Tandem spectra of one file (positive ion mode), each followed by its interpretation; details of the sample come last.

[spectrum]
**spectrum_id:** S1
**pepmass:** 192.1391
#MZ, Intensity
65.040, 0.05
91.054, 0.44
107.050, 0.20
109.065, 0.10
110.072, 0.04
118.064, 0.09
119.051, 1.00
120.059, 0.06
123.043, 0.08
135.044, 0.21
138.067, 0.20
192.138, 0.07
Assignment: Ion formula probably C12H18NO+. The call may need more than this one scan. Some main peaks are unassigned, so the spectrum may be mixed. Observed at 293 s.

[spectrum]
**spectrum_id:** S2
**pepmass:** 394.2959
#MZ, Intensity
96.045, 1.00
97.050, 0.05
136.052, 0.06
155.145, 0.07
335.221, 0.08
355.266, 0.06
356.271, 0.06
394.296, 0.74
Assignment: Low-mass fragments fit 96.045 C5H6NO+. Tentative formulas, best first: C23H40NO4+ (score 0.28, explains 49%). Observed at 321 s.

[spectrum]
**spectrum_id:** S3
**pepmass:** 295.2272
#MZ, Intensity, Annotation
67.056, 0.04, 
79.052, 0.10, 
81.070, 0.07, C6H9+
91.056, 0.05, C7H7+
95.049, 0.07, C6H7O+
95.084, 0.10, 
105.069, 0.14, 
107.086, 0.11, C8H11+ (loss of C10H20O3)
109.101, 0.09, C8H13+ (loss of C10H18O3)
121.100, 0.06, 
131.086, 0.07, C10H11+ (loss of C8H20O3)
133.066, 1.00, C9H9O+ (loss of C9H22O2)
133.101, 0.05, C10H13+ (loss of C8H18O3)
Assignment: Likely formula C18H30O3 ([M+H]+, ion C18H31O3+). This scan alone may not settle the call. Confidence 0.83. Observed at 339 s.

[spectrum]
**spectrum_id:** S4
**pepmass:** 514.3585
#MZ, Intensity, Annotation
171.139, 1.00, C10H19O2+
172.142, 0.13, 
467.354, 0.06, 
468.357, 0.04, C23H50NO8+ (loss of CH2O2)
511.341, 0.42, 
512.342, 0.28, 
Assignment: Ion formula probably C24H52NO10+. The call may need more than this one scan. Confidence 0.63. Observed at 342 s.
Candidates for C24H48O10 [M+NH4]+, with the chance of each: CCCCCCCC(=O)OCCOCCOCCOCCOCCOCCOCCOCCO: 0.31; CCCCC(CC)C(=O)OCCOCCOCCOCCOCCOCCOCCOCCO: 0.03; none of these: 0.66

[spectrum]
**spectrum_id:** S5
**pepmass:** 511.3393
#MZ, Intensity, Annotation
171.139, 0.42, C10H19O2+
177.166, 0.04, 
203.180, 0.03, C15H23+
261.029, 0.03, 
467.351, 0.11, C29H48NaO3+ (loss of CO2)
468.354, 0.05, 
511.340, 1.00, C30H48NaO5+ precursor
Assignment: [M+Na]+ of C30H48O5; a weak lead is Asiatic Acid, CC1CCC2(C(=O)O)CCC3(C)C(=CCC4C5(C)CC(O)C(O)C(C)(CO)C5CCC43C)C2C1C or something close to it. Confidence 0.57. Observed at 342 s.
Candidates for C30H48O5 [M+Na]+, with the chance of each: Asiatic Acid, CC1CCC2(C(=O)O)CCC3(C)C(=CCC4C5(C)CC(O)C(O)C(C)(CO)C5CCC43C)C2C1C: 0.36; euscaphic acid, CC1CCC2(C(=O)O)CCC3(C)C(=CCC4C5(C)CC(O)C(O)C(C)(C)C5CCC43C)C2C1(C)O: 0.16; uncaric acid, CC1CCC2(C(=O)O)CCC3(C)C(=CCC4C5(C)CCC(O)C(C)(C)C5C(O)CC43C)C2C1(C)O: 0.11; bayogenin, CC1(C)CCC2(C(=O)O)CCC3(C)C(=CCC4C5(C)CC(O)C(O)C(C)(CO)C5CCC43C)C2C1: 0.09; arjunic acid, CC1(C)CCC2(C(=O)O)CCC3(C)C(=CCC4C5(C)CC(O)C(O)C(C)(C)C5CCC43C)C2C1O: 0.06; none of these: 0.22

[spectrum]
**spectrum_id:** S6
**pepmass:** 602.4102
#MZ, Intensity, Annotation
171.139, 1.00, C10H19O2+
172.142, 0.13, 
Assignment: Tentatively CCCCCCCC(=O)OCCOCCOCCOCCOCCOCCOCCOCCOCCOCCO (C28H56O12, [M+NH4]+). Confidence 0.58. Observed at 343 s.
Candidates for C28H56O12 [M+NH4]+, with the chance of each: CCCCCCCC(=O)OCCOCCOCCOCCOCCOCCOCCOCCOCCOCCO: 0.58; CCCCC(CC)C(=O)OCCOCCOCCOCCOCCOCCOCCOCCOCCOCCO: 0.19; none of these: 0.23

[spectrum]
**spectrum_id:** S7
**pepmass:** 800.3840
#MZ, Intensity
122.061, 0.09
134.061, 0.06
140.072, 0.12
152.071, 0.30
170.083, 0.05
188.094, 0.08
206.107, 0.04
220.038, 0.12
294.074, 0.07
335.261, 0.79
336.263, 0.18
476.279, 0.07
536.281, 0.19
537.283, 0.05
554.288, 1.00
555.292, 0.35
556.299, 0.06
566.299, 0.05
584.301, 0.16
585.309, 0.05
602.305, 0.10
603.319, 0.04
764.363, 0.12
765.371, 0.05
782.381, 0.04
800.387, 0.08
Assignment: Mass differences fit 2 H2O to 764.363. Low-mass fragments fit 140.072 C7H10NO2+, 122.061 C7H8NO+. Observed at 348 s.

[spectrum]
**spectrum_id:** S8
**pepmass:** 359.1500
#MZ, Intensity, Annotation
105.071, 0.05, C8H9+
121.065, 0.15, C8H9O+
133.064, 0.17, 
135.043, 0.16, 
147.080, 0.07, 
149.058, 0.12, 
151.076, 0.14, C9H11O2+
161.061, 0.24, C10H9O2+ (loss of C10H14O4)
163.074, 0.08, 
165.091, 0.16, C10H13O2+ (loss of C10H10O4)
167.071, 0.06, C9H11O3+ (loss of C11H12O3)
176.083, 0.21, C11H12O2+•
177.027, 0.05, 
177.055, 0.76, C10H9O3+ (loss of C10H14O3)
177.089, 0.12, 
178.060, 0.08, 
178.102, 0.06, 
179.070, 0.19, 
180.071, 0.06, 
181.089, 0.13, 
192.083, 0.08, 
193.087, 0.91, C11H13O3+ (loss of C9H10O3)
194.091, 0.05, 
207.102, 0.11, C12H15O3+ (loss of C8H8O3)
208.109, 1.00, C12H16O3+•
209.114, 0.07, 
Assignment: Likely formula C20H22O6 ([M+H]+, ion C20H23O6+). Confidence 0.75. Observed at 353 s.
Candidates for C20H22O6 [M+H]+, with the chance of each: COc1cc(C2Oc3cc(C(C)=O)ccc3OC2C)cc(OC)c1OC (in silico): 0.15; none of these: 0.85

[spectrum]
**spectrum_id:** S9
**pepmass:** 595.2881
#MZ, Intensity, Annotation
93.070, 0.04, C7H9+
95.086, 0.06, C7H11+
98.984, 0.07, H4O4P+
109.102, 0.04, C8H13+
121.103, 0.05, 
133.101, 0.04, C10H13+
135.119, 0.05, 
155.012, 0.15, C3H8O5P+
173.020, 0.07, 
261.224, 0.12, C18H29O+
335.074, 0.07, C9H20O11P+
335.259, 1.00, C21H35O3+
336.262, 0.28, 
Assignment: Probably LPI 18:3, C27H47O12P, as [M+H]+. Confidence 0.78. Observed at 359 s.

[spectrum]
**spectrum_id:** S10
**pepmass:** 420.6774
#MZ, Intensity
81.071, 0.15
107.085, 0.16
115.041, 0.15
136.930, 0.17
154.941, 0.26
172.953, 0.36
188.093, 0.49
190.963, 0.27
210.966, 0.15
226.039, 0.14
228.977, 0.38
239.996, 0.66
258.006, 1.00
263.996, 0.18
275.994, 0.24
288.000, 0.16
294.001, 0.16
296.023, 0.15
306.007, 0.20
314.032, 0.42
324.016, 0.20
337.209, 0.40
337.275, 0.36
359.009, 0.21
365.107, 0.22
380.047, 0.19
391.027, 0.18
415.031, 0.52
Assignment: Low-mass fragments fit 107.085 C8H11+, 81.071 C6H9+. Observed at 365 s.

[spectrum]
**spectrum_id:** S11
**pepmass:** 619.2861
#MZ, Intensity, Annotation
81.071, 0.03, C6H9+
176.993, 0.11, C3H7NaO5P+
195.003, 0.04, C3H9NaO6P+
203.054, 0.08, C6H12NaO6+
265.008, 0.20, C6H11NaO8P+
283.020, 0.54, C6H13NaO9P+
284.023, 0.04, 
337.275, 0.42, 
338.278, 0.13, 
339.279, 0.05, 
357.055, 0.07, 
377.265, 0.05, 
378.274, 0.03, 
393.973, 0.03, 
413.978, 0.03, 
415.971, 0.03, 
439.222, 0.39, C21H37NaO6P+ (loss of C6H12O6)
440.227, 0.08, 
455.988, 0.05, 
457.235, 0.19, C21H39NaO7P+ (loss of C6H10O5)
458.237, 0.04, 
473.197, 0.07, 
475.996, 0.05, 
477.990, 0.08, 
540.005, 0.24, 
558.019, 0.10, 
601.277, 0.04, C27H47NaO11P+ (loss of H2O)
619.285, 1.00, C27H49NaO12P+ precursor
Assignment: Probably LPI 18:2, C27H49O12P, as [M+Na]+. Confidence 0.70. Observed at 376 s.

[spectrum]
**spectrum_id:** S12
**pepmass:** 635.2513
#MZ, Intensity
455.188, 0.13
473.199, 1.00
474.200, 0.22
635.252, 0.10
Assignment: Mass differences fit C6H10O5 to 473.199, C6H12O6 to 455.188. Observed at 377 s.

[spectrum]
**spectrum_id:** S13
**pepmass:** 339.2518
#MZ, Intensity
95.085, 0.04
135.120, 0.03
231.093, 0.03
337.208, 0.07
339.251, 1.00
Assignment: Ion formula probably C18H36NaO4+. Observed at 381 s.

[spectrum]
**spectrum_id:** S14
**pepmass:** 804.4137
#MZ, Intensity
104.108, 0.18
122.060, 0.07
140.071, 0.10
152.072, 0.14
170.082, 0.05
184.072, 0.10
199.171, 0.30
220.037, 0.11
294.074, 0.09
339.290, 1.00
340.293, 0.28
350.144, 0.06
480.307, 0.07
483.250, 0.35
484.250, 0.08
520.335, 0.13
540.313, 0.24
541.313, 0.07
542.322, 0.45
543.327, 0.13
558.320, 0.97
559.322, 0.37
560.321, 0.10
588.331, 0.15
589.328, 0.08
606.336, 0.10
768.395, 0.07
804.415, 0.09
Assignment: Low-mass fragments fit 152.072 C8H10NO2+, 104.108 C5H14NO+. Possible markers: 104.108 (choline). Observed at 385 s.

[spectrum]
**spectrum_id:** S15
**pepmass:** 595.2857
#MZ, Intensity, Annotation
176.994, 0.11, C3H7NaO5P+
195.002, 0.06, 
203.055, 0.12, C8H11O6+
265.009, 0.28, C6H11NaO8P+
283.020, 0.51, C6H13NaO9P+
284.022, 0.04, 
311.186, 0.04, 
313.274, 0.80, C19H37O3+
314.278, 0.14, 
337.273, 0.06, C19H38NaO3+
339.289, 0.19, C19H40NaO3+
353.267, 0.05, C19H38NaO4+
357.055, 0.07, 
415.224, 0.48, C19H37NaO6P+ (loss of C6H12O6)
416.230, 0.09, 
433.233, 0.17, C19H39NaO7P+ (loss of C6H10O5)
434.236, 0.04, 
537.306, 0.04, 
577.285, 0.07, 
595.286, 1.00, C25H49NaO12P+ precursor
Assignment: Probably LPI 16:0, C25H49O12P, as [M+Na]+. Confidence 0.82. Observed at 389 s.

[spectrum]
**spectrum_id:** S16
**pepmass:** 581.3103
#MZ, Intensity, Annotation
95.087, 0.05, C7H11+
98.985, 0.13, H4O4P+
135.117, 0.06, C10H15+
155.011, 1.00, C3H8O5P+
156.014, 0.04, 
247.243, 0.09, C18H31+
265.254, 0.19, C18H33O+
266.257, 0.05, 
317.066, 0.07, 
339.290, 0.35, C21H39O3+
340.294, 0.10, 
Assignment: Tentatively the lipid LPI 18:1 (C27H51O12P, [M+H-H2O]+). Confidence 0.54. Observed at 399 s.

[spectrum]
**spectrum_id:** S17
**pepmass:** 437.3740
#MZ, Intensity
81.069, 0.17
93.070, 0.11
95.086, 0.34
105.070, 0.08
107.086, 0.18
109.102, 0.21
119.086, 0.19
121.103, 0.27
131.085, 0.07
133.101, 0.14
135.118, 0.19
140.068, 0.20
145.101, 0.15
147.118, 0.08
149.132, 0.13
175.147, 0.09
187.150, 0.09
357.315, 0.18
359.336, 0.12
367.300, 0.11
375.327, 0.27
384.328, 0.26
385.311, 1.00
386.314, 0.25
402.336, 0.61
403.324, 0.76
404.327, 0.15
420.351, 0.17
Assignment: Low-mass fragments fit 149.132 C11H17+, 147.118 C11H15+, 145.101 C11H13+, 135.118 C10H15+, 133.101 C10H13+, 119.086 C9H11+, 109.102 C8H13+, 107.086 C8H11+, 105.070 C8H9+, 95.086 C7H11+, 93.070 C7H9+. Observed at 400 s.

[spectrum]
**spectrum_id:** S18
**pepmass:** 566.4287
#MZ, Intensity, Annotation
86.097, 0.20, C5H12N+
199.181, 0.48, C11H23N2O+
200.185, 0.07, 
227.176, 1.00, C12H23N2O2+
228.180, 0.14, 
267.243, 0.05, C16H31N2O+
295.239, 0.09, C17H31N2O2+
340.261, 0.48, C18H34N3O3+
341.262, 0.11, 
408.323, 0.04, C23H42N3O3+ (loss of C7H14N2O2)
425.349, 0.06, C23H45N4O3+ (loss of C7H11NO2)
453.345, 0.12, C24H45N4O4+ (loss of C6H11NO)
Assignment: [M+H]+ of C30H55N5O5; a weak lead is Viscumamide, CCC(C)C1NC(=O)C(CC(C)C)NC(=O)C(C(C)CC)NC(=O)C(CC(C)C)NC(=O)C(CC(C)C)NC1=O or something close to it. Confidence 0.52. Observed at 410 s.
Candidates for C30H55N5O5 [M+H]+, with the chance of each: CC(C)CC1NC(=O)C(CC(C)C)NC(=O)C(CC(C)C)NC(=O)C(CC(C)C)NC(=O)C(CC(C)C)NC1=O: 0.19; Viscumamide, CCC(C)C1NC(=O)C(CC(C)C)NC(=O)C(C(C)CC)NC(=O)C(CC(C)C)NC(=O)C(CC(C)C)NC1=O: 0.13; Clavatustide C, CCC(C)C1NC(=O)C(CC(C)C)NC(=O)C(CC(C)C)NC(=O)C(CC(C)C)NC(=O)C(C(C)CC)NC1=O: 0.07; Cyclo-(L-Ile-Leu-Leu-Leu-Leu), CCC(C)C1NC(=O)C(CC(C)C)NC(=O)C(CC(C)C)NC(=O)C(CC(C)C)NC(=O)C(CC(C)C)NC1=O: 0.07; none of these: 0.54

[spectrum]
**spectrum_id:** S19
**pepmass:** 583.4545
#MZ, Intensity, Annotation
86.098, 0.15, C5H12N+
199.182, 0.43, C11H23N2O+
200.185, 0.06, 
227.176, 1.00, C12H23N2O2+
228.180, 0.15, 
265.256, 0.05, 
267.244, 0.05, C16H31N2O+
295.238, 0.10, C17H31N2O2+
317.209, 0.06, 
340.260, 0.76, C18H34N3O3+
341.265, 0.17, 
408.323, 0.07, C23H42N3O3+ (loss of C7H17N3O2)
425.349, 0.12, 
453.344, 0.26, C24H45N4O4+ (loss of C6H14N2O)
454.349, 0.10, 
538.434, 0.06, C29H56N5O4+ (loss of CH3NO)
566.426, 0.08, 
Assignment: Ion formula probably C30H59N6O5+. Confidence 0.82. Observed at 410 s.
Candidates, with the chance of each: Viscumamide, CCC(C)C1NC(=O)C(CC(C)C)NC(=O)C(C(C)CC)NC(=O)C(CC(C)C)NC(=O)C(CC(C)C)NC1=O as [M+NH4]+: 0.12; CC(C)CC(N)C(=O)NC(CC(C)C)C(=O)NC(CC(C)C)C(=O)NC(CC(C)C)C(=O)NC(CC(C)C)C(N)=O as [M+H]+ (in silico): 0.06; Clavatustide C, CCC(C)C1NC(=O)C(CC(C)C)NC(=O)C(CC(C)C)NC(=O)C(CC(C)C)NC(=O)C(C(C)CC)NC1=O as [M+NH4]+: 0.06; none of these: 0.76

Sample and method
Source given for the study: food metagenome
Instrument: maXis
Study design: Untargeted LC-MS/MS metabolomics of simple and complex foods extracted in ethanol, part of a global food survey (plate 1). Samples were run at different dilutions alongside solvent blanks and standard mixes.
Preparation in this study: Foods extracted in ethanol; C18 reversed-phase UHPLC on a Bruker maXis Impact, positive polarity LC-MS/MS.
Material: food
Dose: 1x dilution
Extract: ethanol
Method: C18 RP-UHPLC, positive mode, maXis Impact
Title: FOOD Project - Plate 1
MassIVE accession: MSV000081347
